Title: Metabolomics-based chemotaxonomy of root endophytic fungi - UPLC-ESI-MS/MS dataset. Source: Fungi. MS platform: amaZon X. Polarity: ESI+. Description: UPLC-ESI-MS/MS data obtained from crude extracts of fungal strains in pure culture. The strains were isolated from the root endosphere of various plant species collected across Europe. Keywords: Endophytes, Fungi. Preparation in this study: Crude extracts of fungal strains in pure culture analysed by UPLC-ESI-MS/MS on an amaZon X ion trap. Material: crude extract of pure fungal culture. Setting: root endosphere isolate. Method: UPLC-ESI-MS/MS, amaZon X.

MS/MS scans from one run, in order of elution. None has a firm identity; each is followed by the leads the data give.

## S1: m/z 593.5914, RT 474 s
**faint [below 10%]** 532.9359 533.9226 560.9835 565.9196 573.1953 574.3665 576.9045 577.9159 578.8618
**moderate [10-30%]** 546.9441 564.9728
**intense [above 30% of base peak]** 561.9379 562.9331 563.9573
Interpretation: Reads as inorganic or metal-containing ion. Confidence 0.65.

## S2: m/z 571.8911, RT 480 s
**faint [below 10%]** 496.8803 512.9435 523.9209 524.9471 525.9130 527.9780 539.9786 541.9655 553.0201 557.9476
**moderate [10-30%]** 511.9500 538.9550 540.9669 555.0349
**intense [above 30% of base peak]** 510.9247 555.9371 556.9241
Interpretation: Reads as inorganic or metal-containing ion. Confidence 0.65.

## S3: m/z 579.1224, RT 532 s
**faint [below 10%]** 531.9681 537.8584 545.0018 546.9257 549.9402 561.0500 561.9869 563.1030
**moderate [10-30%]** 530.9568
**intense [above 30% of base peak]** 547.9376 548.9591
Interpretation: Reads as inorganic or metal-containing ion. Confidence 0.65.

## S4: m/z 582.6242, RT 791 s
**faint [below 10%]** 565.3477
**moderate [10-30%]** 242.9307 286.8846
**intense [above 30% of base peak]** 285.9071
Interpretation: Reads as inorganic or metal-containing ion. Confidence 0.65.

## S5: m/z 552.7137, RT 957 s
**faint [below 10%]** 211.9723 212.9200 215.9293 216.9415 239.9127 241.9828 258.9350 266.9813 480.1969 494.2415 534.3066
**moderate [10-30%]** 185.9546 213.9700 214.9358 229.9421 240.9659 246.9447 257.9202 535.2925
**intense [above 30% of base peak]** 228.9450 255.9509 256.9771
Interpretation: Reads as inorganic or metal-containing ion. Confidence 0.65.
